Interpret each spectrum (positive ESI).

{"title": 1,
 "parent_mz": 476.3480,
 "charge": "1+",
 "msms": [[55.055,78,"C4H7+"],[56.050,45,"C3H6N+"],[57.071,110,"C4H9+"],[59.050,14,"C3H7O+"],[67.055,25,"C5H7+"],[69.070,101,"C5H9+"],[70.066,43,"C4H8N+"],[71.086,56,"C5H11+"],[80.014,35,"C4H2NO+"],[81.070,28,"C6H9+"],[83.086,64,"C6H11+"],[84.081,35,"C5H10N+"],[85.101,11,"C6H13+"],[95.086,49,"C7H11+"],[97.101,35,"C7H13+"],[98.024,69,"C4H4NO2+"],[98.097,12,"C6H12N+"],[109.102,10,"C8H13+"],[112.112,22,"C7H14N+"],[226.253,42,"C15H32N+"],[238.253,123,"C16H32N+"],[280.129,9,"C13H18N3O4+"],[376.295,9,"C22H38N3O2+"],[402.275,39,"C23H36N3O3+ (C4H10O lost)"],[420.285,38,"C23H38N3O4+ (C4H8 lost)"],[430.305,84],[448.317,59,"C25H42N3O4+ (C2H4 lost)"],[476.348,999,"C27H46N3O4+ precursor"]]}
Call: Tentative composition C27H46N3O4+. (p = 0.78). RT = 524 s

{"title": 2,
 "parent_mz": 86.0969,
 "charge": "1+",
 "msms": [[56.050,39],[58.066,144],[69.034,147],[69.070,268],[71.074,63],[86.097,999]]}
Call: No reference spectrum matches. No confident formula. Neutral losses: NH3 to 69.070, C2H4 to 58.066. Low-mass fragments fit 69.070 C5H9+, 58.066 C3H8N+, 56.050 C3H6N+. RT = 528 s

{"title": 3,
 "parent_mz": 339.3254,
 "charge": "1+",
 "msms": [[55.055,589,"C4H7+"],[57.071,999,"C4H9+"],[67.055,457,"C5H7+"],[69.070,974,"C5H9+"],[71.086,763,"C5H11+"],[79.055,198,"C6H7+"],[81.070,538,"C6H9+"],[83.086,665,"C6H11+"],[85.102,297,"C6H13+"],[93.070,502,"C7H9+"],[95.086,565,"C7H11+"],[97.065,292,"C6H9O+"],[97.102,508,"C7H13+"],[105.070,98,"C8H9+"],[107.086,270,"C8H11+"],[109.101,417,"C8H13+"],[111.081,116,"C7H11O+"],[111.117,93,"C8H15+"],[121.101,321,"C9H13+"],[123.117,257,"C9H15+"],[135.117,302,"C10H15+"],[139.112,89,"C9H15O+"],[149.133,213,"C11H17+"],[153.127,233,"C10H17O+"],[159.117,87],[163.148,89,"C12H19+"],[303.305,267,"C22H39+ (2 H2O lost)"],[321.313,234]]}
Call: [M+H-H2O]+ of C22H44O3; a weak lead is 8-hydroxydocosanoic acid, CCCCCCCCCCCCCCC(O)CCCCCCC(=O)O or something close to it. (p = 0.51). RT = 531 s

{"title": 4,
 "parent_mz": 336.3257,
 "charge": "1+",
 "msms": [[55.055,752,"C4H7+"],[57.071,315,"C4H9+"],[67.055,716,"C5H7+"],[69.070,907,"C5H9+"],[71.086,151,"C5H11+"],[79.055,207,"C6H7+"],[81.070,969,"C6H9+"],[83.086,689,"C6H11+"],[91.055,128,"C7H7+"],[93.070,282,"C7H9+"],[95.086,999,"C7H11+"],[97.065,149,"C6H9O+"],[97.101,454,"C7H13+"],[100.076,126,"C5H10NO+"],[105.070,143,"C8H9+"],[107.086,190,"C8H11+"],[109.101,538,"C8H13+"],[111.117,142,"C8H15+"],[114.091,154,"C6H12NO+"],[121.101,264,"C9H13+"],[123.117,261,"C9H15+"],[133.101,189,"C10H13+"],[135.117,213,"C10H15+"],[149.133,145,"C11H17+"],[161.132,128,"C12H17+"],[301.288,342,"C22H37+ (H2O + NH3 lost)"],[319.299,901,"C22H39O+ (NH3 lost)"],[336.325,700,"C22H42NO+ precursor"]]}
Call: Tentatively the lipid FA 22:2 amide (C22H41NO, [M+H]+). (p = 0.53). RT = 532 s

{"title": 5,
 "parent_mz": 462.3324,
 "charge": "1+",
 "msms": [[55.055,72,"C4H7+"],[57.071,33,"C4H9+"],[67.055,23,"C5H7+"],[69.070,73,"C5H9+"],[70.066,105,"C4H8N+"],[71.086,16,"C5H11+"],[80.014,52,"C4H2NO+"],[80.050,17,"C5H6N+"],[81.070,26,"C6H9+"],[83.086,46,"C6H11+"],[84.081,53,"C5H10N+"],[95.086,22,"C7H11+"],[97.102,28,"C7H13+"],[98.024,57,"C4H4NO2+"],[98.097,60,"C6H12N+"],[105.045,22,"C6H5N2+"],[107.061,15,"C6H7N2+"],[133.040,24,"C7H5N2O+"],[151.050,20,"C7H7N2O2+"],[212.237,95,"C14H30N+"],[224.237,195,"C15H30N+"],[318.289,14],[362.280,23,"C21H36N3O2+"],[388.259,71,"C22H34N3O3+ (C4H10O lost)"],[406.270,65,"C22H36N3O4+ (C4H8 lost)"],[416.290,123,"C24H38N3O3+ (C2H6O lost)"],[434.301,79,"C24H40N3O4+ (C2H4 lost)"],[462.332,999,"C26H44N3O4+ precursor"]]}
Call: Tentative composition C26H44N3O4+. (p = 0.66). RT = 533 s

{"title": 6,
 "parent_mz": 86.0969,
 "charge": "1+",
 "msms": [[58.066,228,"C3H8N+ (C2H4 lost)"],[68.050,28],[69.034,53],[69.070,240,"C5H9+ (NH3 lost)"],[71.074,58],[86.097,999,"C5H12N+ precursor"]]}
Call: Ion C5H12N+, likely [M+H]+ of C5H11N; structure open. (p = 0.89). RT = 539 s.
Ranked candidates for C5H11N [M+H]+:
  Piperidine, C1CCNCC1 (0.40)
  3-methylbutan-1-imine, CC(C)CC=N (0.10)
  2-methylbutan-1-imine, CCC(C)C=N (0.04)
  something else (0.46)

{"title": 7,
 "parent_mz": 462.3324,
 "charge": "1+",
 "msms": [[55.055,62,"C4H7+"],[56.050,13,"C3H6N+"],[57.071,24,"C4H9+"],[67.055,17,"C5H7+"],[69.070,64,"C5H9+"],[70.066,79,"C4H8N+"],[71.086,14,"C5H11+"],[80.014,43,"C4H2NO+"],[80.050,12,"C5H6N+"],[81.070,19,"C6H9+"],[83.086,38,"C6H11+"],[84.081,43,"C5H10N+"],[95.086,16,"C7H11+"],[97.102,21,"C7H13+"],[98.024,46,"C4H4NO2+"],[98.097,45,"C6H12N+"],[105.045,14,"C6H5N2+"],[133.039,17,"C7H5N2O+"],[212.237,78,"C14H30N+"],[224.237,156,"C15H30N+"],[318.290,13,"C20H36N3+"],[362.279,30,"C21H36N3O2+"],[388.259,72,"C22H34N3O3+ (C4H10O lost)"],[390.312,16,"C23H40N3O2+ (C3H4O2 lost)"],[406.269,72,"C22H36N3O4+ (C4H8 lost)"],[416.290,142,"C24H38N3O3+ (C2H6O lost)"],[434.300,92,"C24H40N3O4+ (C2H4 lost)"],[462.332,999,"C26H44N3O4+ precursor"]]}
Call: Tentative composition C26H44N3O4+. (p = 0.66). RT = 543 s

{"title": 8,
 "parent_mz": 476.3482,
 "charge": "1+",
 "msms": [[55.055,71,"C4H7+"],[56.050,16,"C3H6N+"],[57.071,38,"C4H9+"],[67.055,19,"C5H7+"],[69.070,70,"C5H9+"],[70.066,107,"C4H8N+"],[71.086,19,"C5H11+"],[80.014,45,"C4H2NO+"],[80.050,16,"C5H6N+"],[81.070,24,"C6H9+"],[83.086,47,"C6H11+"],[84.081,51,"C5H10N+"],[95.086,22,"C7H11+"],[97.101,28,"C7H13+"],[98.024,60,"C4H4NO2+"],[98.097,56,"C6H12N+"],[105.045,17,"C6H5N2+"],[133.040,23,"C7H5N2O+"],[151.050,14,"C7H7N2O2+"],[226.253,77,"C15H32N+"],[238.253,179,"C16H32N+"],[332.306,13,"C21H38N3+"],[376.295,25,"C22H38N3O2+"],[402.274,63],[420.285,62,"C23H38N3O4+ (C4H8 lost)"],[430.306,115,"C25H40N3O3+ (C2H6O lost)"],[448.316,86,"C25H42N3O4+ (C2H4 lost)"],[476.348,999,"C27H46N3O4+ precursor"]]}
Call: Tentative composition C27H46N3O4+. (p = 0.78). RT = 545 s

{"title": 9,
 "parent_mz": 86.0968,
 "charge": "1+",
 "msms": [[56.050,32,"C3H6N+ (C2H6 lost)"],[57.058,35],[58.066,201,"C3H8N+ (C2H4 lost)"],[69.034,39],[69.070,253,"C5H9+ (NH3 lost)"],[71.073,44],[73.065,21],[86.097,999,"C5H12N+ precursor"]]}
Call: Ion C5H12N+, likely [M+H]+ of C5H11N; structure open. (p = 0.87). RT = 551 s.
Ranked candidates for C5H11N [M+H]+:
  Piperidine, C1CCNCC1 (0.39)
  3-methylbutan-1-imine, CC(C)CC=N (0.10)
  2-methylbutan-1-imine, CCC(C)C=N (0.04)
  something else (0.47)

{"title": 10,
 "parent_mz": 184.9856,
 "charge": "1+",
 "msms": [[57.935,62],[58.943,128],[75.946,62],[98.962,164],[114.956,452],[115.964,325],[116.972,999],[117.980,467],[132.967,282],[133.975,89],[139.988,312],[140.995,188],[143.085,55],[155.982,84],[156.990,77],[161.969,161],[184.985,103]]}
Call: Likely inorganic or metal-containing ion. (p = 0.80). RT = 554 s

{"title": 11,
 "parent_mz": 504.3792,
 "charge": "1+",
 "msms": [[55.055,55,"C4H7+"],[57.071,55,"C4H9+"],[59.050,29,"C3H7O+"],[67.055,21,"C5H7+"],[69.070,64,"C5H9+"],[70.066,84,"C4H8N+"],[71.086,29,"C5H11+"],[80.013,46,"C4H2NO+"],[81.070,28,"C6H9+"],[83.086,42,"C6H11+"],[84.081,51,"C5H10N+"],[85.102,13,"C6H13+"],[95.086,21,"C7H11+"],[97.101,26,"C7H13+"],[98.024,52,"C4H4NO2+"],[98.097,45,"C6H12N+"],[105.045,19,"C6H5N2+"],[133.040,23,"C7H5N2O+"],[151.050,17,"C7H7N2O2+"],[254.284,74,"C17H36N+"],[266.284,162,"C18H36N+"],[404.325,31],[430.305,73],[432.357,13,"C26H46N3O2+ (C3H4O2 lost)"],[448.317,56,"C25H42N3O4+ (C4H8 lost)"],[458.337,114,"C27H44N3O3+ (C2H6O lost)"],[476.347,87,"C27H46N3O4+ (C2H4 lost)"],[504.379,999,"C29H50N3O4+ precursor"]]}
Call: Ion C29H50N3O4+, likely [M+H]+ of C29H49N3O4; structure open. (p = 0.78). RT = 566 s

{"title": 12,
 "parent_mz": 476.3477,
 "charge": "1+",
 "msms": [[55.055,69,"C4H7+"],[57.070,28,"C4H9+"],[59.050,17,"C3H7O+"],[67.055,16,"C5H7+"],[69.070,65,"C5H9+"],[70.066,79,"C4H8N+"],[80.013,40,"C4H2NO+"],[80.050,22,"C5H6N+"],[81.070,21,"C6H9+"],[83.086,41,"C6H11+"],[84.081,42,"C5H10N+"],[95.086,18,"C7H11+"],[97.102,16,"C7H13+"],[98.024,47,"C4H4NO2+"],[98.097,50,"C6H12N+"],[105.045,15,"C6H5N2+"],[133.040,17,"C7H5N2O+"],[151.050,9,"C7H7N2O2+"],[226.253,75,"C15H32N+"],[234.086,8],[238.252,154,"C16H32N+"],[332.305,8],[376.296,23,"C22H38N3O2+"],[402.273,69],[420.285,76,"C23H38N3O4+ (C4H8 lost)"],[430.305,128,"C25H40N3O3+ (C2H6O lost)"],[448.316,100,"C25H42N3O4+ (C2H4 lost)"],[476.348,999,"C27H46N3O4+ precursor"]]}
Call: Tentative composition C27H46N3O4+. (p = 0.78). RT = 567 s

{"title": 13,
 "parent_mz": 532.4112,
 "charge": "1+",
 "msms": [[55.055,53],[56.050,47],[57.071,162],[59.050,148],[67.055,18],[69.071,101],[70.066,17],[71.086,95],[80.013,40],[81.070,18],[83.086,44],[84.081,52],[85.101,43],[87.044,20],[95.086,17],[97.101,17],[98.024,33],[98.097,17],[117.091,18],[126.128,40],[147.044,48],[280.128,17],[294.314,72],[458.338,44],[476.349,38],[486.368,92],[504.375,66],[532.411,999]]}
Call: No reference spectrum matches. Tentative formulas, best first: C31H54N3O4+ 0.24. Neutral losses: C4H8 to 476.349. Low-mass fragments fit 126.128 C8H16N+, 117.091 C6H13O2+, 98.097 C6H12N+, 98.024 C4H4NO2+, 97.101 C7H13+, 95.086 C7H11+, 87.044 C4H7O2+, 85.101 C6H13+, 84.081 C5H10N+, 83.086 C6H11+, 81.070 C6H9+, 80.013 C4H2NO+, 71.086 C5H11+, 70.066 C4H8N+, 69.071 C5H9+, 67.055 C5H7+, 59.050 C3H7O+, 57.071 C4H9+, 56.050 C3H6N+, 55.055 C4H7+. RT = 574 s

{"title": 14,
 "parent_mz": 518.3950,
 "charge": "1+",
 "msms": [[55.055,69,"C4H7+"],[57.071,69,"C4H9+"],[59.050,56,"C3H7O+"],[67.055,33,"C5H7+"],[69.070,76,"C5H9+"],[70.066,100,"C4H8N+"],[71.086,42,"C5H11+"],[80.014,33,"C4H2NO+"],[81.070,40,"C6H9+"],[83.086,50,"C6H11+"],[84.081,53,"C5H10N+"],[85.102,12,"C6H13+"],[95.086,31,"C7H11+"],[97.101,27,"C7H13+"],[98.024,49,"C4H4NO2+"],[98.097,46,"C6H12N+"],[105.045,10,"C6H5N2+"],[112.112,10,"C7H14N+"],[177.054,12,"C10H9O3+"],[262.252,28],[268.300,73,"C18H38N+"],[280.299,167,"C19H38N+"],[418.342,12,"C25H44N3O2+"],[444.321,68],[462.332,65,"C26H44N3O4+ (C4H8 lost)"],[472.353,107,"C28H46N3O3+ (C2H6O lost)"],[490.364,62,"C28H48N3O4+ (C2H4 lost)"],[518.394,999,"C30H52N3O4+ precursor"]]}
Call: Ion C30H52N3O4+, likely [M+H]+ of C30H51N3O4; structure open. (p = 0.83). RT = 577 s

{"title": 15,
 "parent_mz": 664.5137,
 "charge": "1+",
 "msms": [[57.034,106,"C3H5O+"],[57.071,42,"C4H9+"],[58.066,113,"C3H8N+"],[59.050,492,"C3H7O+"],[67.055,41,"C5H7+"],[69.070,52,"C5H9+"],[81.070,53,"C6H9+"],[87.045,85,"C4H7O2+"],[89.060,71],[93.070,46,"C7H9+"],[95.086,42,"C7H11+"],[100.112,62,"C6H14N+"],[114.128,999,"C7H16N+"],[115.075,57,"C6H11O2+"],[117.091,62,"C6H13O2+"],[128.143,330,"C8H18N+"],[133.086,44],[137.046,95],[177.054,61,"C10H9O3+"],[664.521,489,"C39H70NO7+ precursor"]]}
Call: Tentative composition C39H70NO7+. (p = 0.61). RT = 584 s

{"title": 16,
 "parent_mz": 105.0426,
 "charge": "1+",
 "msms": [[53.039,71],[54.034,74],[55.019,87],[64.019,999,"C4H2N+ (C2H3N lost)"],[69.901,462],[79.055,85],[105.045,741,"C6H5N2+ precursor"]]}
Call: Tentative composition C6H5N2+. (p = 0.72). RT = 588 s

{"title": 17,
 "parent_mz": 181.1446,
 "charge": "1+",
 "msms": [[56.050,331,"C3H6N+"],[57.045,99,"C2H5N2+"],[57.936,108],[68.050,129,"C4H6N+"],[70.066,246,"C4H8N+"],[71.061,132,"C3H7N2+"],[82.066,225,"C5H8N+ (C4H9N3 lost)"],[83.061,95,"C4H7N2+ (C5H10N2 lost)"],[84.081,97,"C5H10N+ (C4H7N3 lost)"],[95.061,267,"C5H7N2+ (C4H10N2 lost)"],[97.076,332,"C5H9N2+ (C4H8N2 lost)"],[98.072,473,"C4H8N3+ (C5H9N lost)"],[98.962,95],[99.056,999],[110.072,343,"C5H8N3+ (C4H9N lost)"],[111.092,211,"C6H11N2+ (C3H6N2 lost)"],[112.087,262,"C5H10N3+ (C4H7N lost)"],[116.972,910],[122.071,405,"C6H8N3+ (C3H9N lost)"],[123.092,442,"C7H11N2+ (C2H6N2 lost)"],[124.087,96,"C6H10N3+ (C3H7N lost)"],[138.102,366,"C7H12N3+ (C2H5N lost)"],[139.061,115],[139.097,518,"C6H11N4+ (C3H6 lost)"],[139.988,697],[140.082,125],[164.118,221,"C9H14N3+ (NH3 lost)"],[181.144,474,"C9H17N4+ precursor"]]}
Call: Tentative composition C9H17N4+. (p = 0.68). RT = 592 s

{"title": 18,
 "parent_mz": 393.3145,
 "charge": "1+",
 "msms": [[55.055,40,"C4H7+"],[57.071,67,"C4H9+"],[67.055,38,"C5H7+"],[69.070,346,"C5H9+"],[81.070,88,"C6H9+"],[83.086,105,"C6H11+"],[95.086,48,"C7H11+"],[97.065,31,"C6H9O+"],[109.101,61,"C8H13+"],[121.101,24,"C9H13+"],[123.117,24,"C9H15+"],[145.101,25,"C11H13+"],[157.101,34,"C12H13+"],[173.096,27,"C12H13O+"],[183.117,33,"C14H15+"],[197.132,28,"C15H17+"],[199.112,15,"C14H15O+"],[209.132,37,"C16H17+"],[211.148,25,"C16H19+"],[224.155,27],[241.158,29],[253.158,117],[267.173,35],[268.181,376,"C19H24O+•"],[269.189,24,"C19H25O+"],[393.314,999,"C28H41O+ precursor"]]}
Call: [M+H]+ of C28H40O; best candidate, uncertain: Ergosta-4,6,8(14),22-tetraen-3-one, CC(C)C(C)C=CC(C)C1CCC2=C3C=CC4=CC(=O)CCC4(C)C3CCC21C. (p = 0.66). RT = 598 s.
Ranked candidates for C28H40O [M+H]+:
  Ergosta-4,6,8(14),22-tetraen-3-one, CC(C)C(C)C=CC(C)C1CCC2=C3C=CC4=CC(=O)CCC4(C)C3CCC21C (0.66)
  something else (0.34)

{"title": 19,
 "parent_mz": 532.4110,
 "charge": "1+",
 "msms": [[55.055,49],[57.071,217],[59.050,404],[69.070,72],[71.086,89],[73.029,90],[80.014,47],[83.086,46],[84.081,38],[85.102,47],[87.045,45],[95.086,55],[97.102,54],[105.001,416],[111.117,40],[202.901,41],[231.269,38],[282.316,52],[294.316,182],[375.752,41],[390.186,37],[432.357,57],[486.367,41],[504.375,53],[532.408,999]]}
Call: [M+H]+ of C30H58O5S; a weak lead is CCCCCCCCCCCCOC(=O)CCSCCC(=O)OCCCCCCC(O)CCCCC or something close to it. What was isolated is the M+1 isotope of that ion. (p = 0.59). RT = 601 s

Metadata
Mass spectrometer: Q Exactive Plus
This injection: setting: city: Ladera Ranch; extract: methanol/dichloromethane/ethyl acetate/acetonitrile 1:1:1:1; state: CA; material: backyard soil; method: C18 reverse phase, positive mode, Q Exactive Plus
Dataset: Universtiy of Oklahoma USA soils 2019
